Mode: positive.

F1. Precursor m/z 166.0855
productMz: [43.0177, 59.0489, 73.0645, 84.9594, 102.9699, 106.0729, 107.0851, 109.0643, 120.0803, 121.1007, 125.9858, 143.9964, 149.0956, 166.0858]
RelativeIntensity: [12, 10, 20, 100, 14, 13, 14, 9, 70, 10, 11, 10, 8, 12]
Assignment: Ion formula C9H12NO2+; adduct and structure open. Possibly formed in the source. tR 13.4 min.

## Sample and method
Organism: Archangium primigenium
MS platform: Orbitrap Fusion
Run details: method: Orbitrap Fusion
Study: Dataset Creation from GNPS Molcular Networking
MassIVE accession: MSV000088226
